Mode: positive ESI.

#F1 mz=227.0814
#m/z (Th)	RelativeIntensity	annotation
85.065	0.061
95.085	0.065
96.089	0.067
105.034	0.193	C7H5O+
149.096	0.054
167.070	0.103
177.055	0.074
199.086	0.770	C12H11N2O+ (loss of CO)
200.090	0.118
227.082	1.000	C13H11N2O2+ (precursor)
Which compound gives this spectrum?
Ion C13H11N2O2+, likely [M+H]+ of C13H10N2O2; structure open. RT = 123 s

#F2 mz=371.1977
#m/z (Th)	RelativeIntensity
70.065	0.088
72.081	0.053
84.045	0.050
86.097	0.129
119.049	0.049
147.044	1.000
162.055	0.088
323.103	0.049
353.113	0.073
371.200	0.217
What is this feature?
Fragments with one fitting formula: 86.097 C5H12N+, 72.081 C4H10N+, 70.065 C4H8N+. Tentative formulas, best first: C21H27N2O4+ 0.11. RT = 123 s

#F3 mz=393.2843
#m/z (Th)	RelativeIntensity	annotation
70.065	0.636	C4H8N+
72.081	0.682	C4H10N+
86.096	0.702	C5H12N+
112.112	0.589	C7H14N+
120.081	1.000	C8H10N+
129.139	0.858	C7H17N2+
158.996	0.530
248.127	0.335	C14H18NO3+
319.201	0.346	C18H27N2O3+ (loss of C3H10N2)
393.286	0.419	C21H37N4O3+ (precursor)
Best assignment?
Ion C21H37N4O3+, likely [M+H]+ of C21H36N4O3; structure open. A better scan would help confirm this. RT = 128 s.
Candidates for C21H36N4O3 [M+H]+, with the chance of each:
COc1ccc(C=CC(=O)NCCCNCCCCNCCCN)cc1OC (in silico) (12%)
none of these (88%)

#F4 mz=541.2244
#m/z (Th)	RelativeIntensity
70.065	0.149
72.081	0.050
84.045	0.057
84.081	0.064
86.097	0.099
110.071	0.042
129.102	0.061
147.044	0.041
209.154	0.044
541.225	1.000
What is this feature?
Fragments with one fitting formula: 86.097 C5H12N+, 84.081 C5H10N+, 84.045 C4H6NO+, 72.081 C4H10N+, 70.065 C4H8N+. Commonly read as 86.097 (leucine or isoleucine immonium), 84.081 (lysine or pipecolate immonium), 84.045 (glutamate or glutamine fragment), though other structures fit. RT = 124 s

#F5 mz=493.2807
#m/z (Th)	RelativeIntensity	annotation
98.096	0.202	C6H12N+
100.076	0.123	C5H10NO+
112.112	0.116	C7H14N+
119.049	0.166	C8H7O+
120.057	0.114	C8H8O+•
155.118	0.395	C8H15N2O+
229.202	0.192	C11H25N4O+
251.070	0.248	C16H11O3+
265.085	0.578	C17H13O3+
493.281	1.000	C28H37N4O4+ (precursor)
Best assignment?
[M+H]+ of C28H36N4O4; a weak lead is O=C1C2c3cc(ccc3OC2c2ccc(O)cc2)C2CC(O)=NCCCN1CCCCNCCCN2 or something close to it. Class: 2-arylbenzofuran flavonoids. RT = 127 s.
Candidates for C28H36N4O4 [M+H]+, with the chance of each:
O=C1C2c3cc(ccc3OC2c2ccc(O)cc2)C2CC(O)=NCCCN1CCCCNCCCN2 (35%)
O=C1CC2NCCCNCCCCN(CCCN1)C(=O)C=Cc1ccc(O)c(c1)Oc1ccc2cc1 (12%)
O=C1CC2NCCCNCCCCN(CCCN1)C(=O)C1c3c(cccc32)OC1c1ccc(O)cc1 (11%)
O=C1CC2NCCCCNCCCN(CCCN1)C(=O)C1c3cc2ccc3OC1c1ccc(O)cc1 (6%)
none of these (36%)

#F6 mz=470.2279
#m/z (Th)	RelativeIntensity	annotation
70.065	0.164	C4H8N+
72.081	0.447	C4H10N+
163.039	0.660	C9H7O3+
220.097	1.000	C12H14NO3+
221.100	0.136
237.123	0.163	C12H17N2O3+
291.169	0.250	C16H23N2O3+
308.196	0.843	C16H26N3O3+
309.199	0.167
470.228	0.333	C25H32N3O6+ (precursor)
What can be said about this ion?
[M+H]+ of C25H31N3O6; a weak lead is NCCCCN(CCCNC(=O)C=Cc1ccc(O)c(O)c1)C(=O)C=Cc1ccc(O)c(O)c1 or something close to it. RT = 129 s.
Candidates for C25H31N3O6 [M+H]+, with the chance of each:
NCCCCN(CCCNC(=O)C=Cc1ccc(O)c(O)c1)C(=O)C=Cc1ccc(O)c(O)c1 (11%)
NCCCCNCCCN(C(=O)C=Cc1ccc(O)c(O)c1)C(=O)C=Cc1ccc(O)c(O)c1 (4%)
NCCCN(CCCCNC(=O)C=Cc1ccc(O)c(O)c1)C(=O)C=Cc1ccc(O)c(O)c1 (3%)
none of these (82%)

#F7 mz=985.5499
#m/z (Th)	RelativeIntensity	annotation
98.096	0.089	C6H12N+
100.076	0.040	C5H10NO+
155.118	0.141	C8H15N2O+
214.191	0.062	C11H24N3O+
229.202	0.093	C11H25N4O+
251.070	0.090	C16H11O3+
265.085	0.248
464.253	0.045
493.281	1.000
494.284	0.261
Which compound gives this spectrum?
Tentative composition C56H73N8O8+. RT = 129 s

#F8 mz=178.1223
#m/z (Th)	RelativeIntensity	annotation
58.066	0.198	C3H8N+
91.054	0.129	C7H7+ (loss of C4H9NO)
105.033	0.032	C7H5O+ (loss of C4H11N)
117.033	0.112
119.049	0.479	C8H7O+ (loss of C3H9N)
120.052	0.039
145.028	0.369
146.032	0.051
149.060	0.046
178.123	1.000	C11H16NO+ (precursor)
What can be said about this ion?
Ion C11H16NO+, likely [M]+ of C11H16NO; structure open. A better scan would help confirm this. RT = 128 s.
Candidates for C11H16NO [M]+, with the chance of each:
(3-formylphenyl)methyl-trimethylazanium, C[N+](C)(C)Cc1cccc(C=O)c1 (23%)
trimethyl(phenacyl)azanium, C[N+](C)(C)CC(=O)c1ccccc1 (13%)
(2-formylphenyl)methyl-trimethylazanium, C[N+](C)(C)Cc1ccccc1C=O (8%)
(4-formylphenyl)methyl-trimethylazanium, C[N+](C)(C)Cc1ccc(C=O)cc1 (3%)
none of these (53%)

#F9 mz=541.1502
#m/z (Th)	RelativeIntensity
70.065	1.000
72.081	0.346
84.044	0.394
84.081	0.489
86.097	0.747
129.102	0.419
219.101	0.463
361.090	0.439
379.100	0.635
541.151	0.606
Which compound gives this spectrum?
Mass differences fit C6H10O5 to 379.100. Tentative formulas, best first: C19H29N2O16+ 0.63. The first would be C19H28N2O16 as [M+H]+. Assuming C19H29N2O16+: assigned ions: 379.100 C13H19N2O11+, 361.090 C13H17N2O10+, 219.101 C13H15O3+, 129.102 C6H13N2O+, 86.097 C5H12N+, 84.081 C5H10N+, 84.044 C4H6NO+, 72.081 C4H10N+, 70.065 C4H8N+. RT = 122 s

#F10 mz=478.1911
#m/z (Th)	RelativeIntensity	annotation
70.065	0.448
85.029	0.467	C4H5O2+
86.097	0.392
97.028	0.312	C5H5O2+
127.039	0.514
167.070	0.450	C9H11O3+
177.055	0.513	C10H9O3+
209.081	1.000	C11H13O4+
213.112	0.957	C11H17O4+
221.081	0.330	C12H13O4+
Best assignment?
Tentative composition C20H32NO12+. A better scan would help confirm this. RT = 123 s

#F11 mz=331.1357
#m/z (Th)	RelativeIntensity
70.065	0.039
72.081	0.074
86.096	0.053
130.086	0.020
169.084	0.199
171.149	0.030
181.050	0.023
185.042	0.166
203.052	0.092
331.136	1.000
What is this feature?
Mass differences fit C6H10O5 to 169.084. Fragments with one fitting formula: 86.096 C5H12N+, 72.081 C4H10N+, 70.065 C4H8N+. Commonly read as 86.096 (leucine or isoleucine immonium), 70.065 (proline immonium), though other structures fit. RT = 126 s

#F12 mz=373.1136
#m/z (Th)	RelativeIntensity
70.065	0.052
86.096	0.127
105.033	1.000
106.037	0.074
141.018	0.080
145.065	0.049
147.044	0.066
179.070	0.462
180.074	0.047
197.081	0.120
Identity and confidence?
Mass differences fit C6H8O6 to 197.081. Fragments with one fitting formula: 86.096 C5H12N+, 70.065 C4H8N+. Tentative formulas, best first: C17H17N4O6+ 0.50. RT = 126 s

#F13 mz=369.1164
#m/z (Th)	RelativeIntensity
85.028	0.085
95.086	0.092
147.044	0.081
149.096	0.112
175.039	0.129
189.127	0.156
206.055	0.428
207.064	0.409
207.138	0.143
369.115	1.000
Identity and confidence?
Mass differences fit C6H10O5 to 207.064. Fragments with one fitting formula: 149.096 C10H13O+, 95.086 C7H11+, 85.028 C4H5O2+. Tentative formulas, best first: C11H22N4O8P+ 0.12. RT = 124 s

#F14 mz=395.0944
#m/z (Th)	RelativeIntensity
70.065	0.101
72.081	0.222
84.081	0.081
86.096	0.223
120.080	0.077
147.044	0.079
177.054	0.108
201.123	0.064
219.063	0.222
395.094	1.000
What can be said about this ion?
Mass differences fit C6H8O6 to 219.063. Fragments with one fitting formula: 120.080 C8H10N+, 86.096 C5H12N+, 84.081 C5H10N+, 72.081 C4H10N+, 70.065 C4H8N+. Commonly read as 120.080 (phenylalanine immonium), 84.081 (lysine or pipecolate immonium), 70.065 (proline immonium), though other structures fit. RT = 126 s

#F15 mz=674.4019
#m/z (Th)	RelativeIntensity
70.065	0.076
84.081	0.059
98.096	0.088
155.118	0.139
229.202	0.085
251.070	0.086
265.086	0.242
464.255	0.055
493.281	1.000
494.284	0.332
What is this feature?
Fragments with one fitting formula: 155.118 C8H15N2O+, 98.096 C6H12N+, 84.081 C5H10N+, 70.065 C4H8N+. RT = 128 s

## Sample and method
Species: Mus musculus
MS platform: Q Exactive
Preparation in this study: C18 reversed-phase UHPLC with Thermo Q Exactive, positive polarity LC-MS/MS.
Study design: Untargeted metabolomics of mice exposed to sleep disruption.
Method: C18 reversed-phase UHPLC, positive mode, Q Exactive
Treatment: sleep disruption (group not specified)
Strain: C57BL/6N
Project: ONR MouseStudy
Tags: Sleep disruption
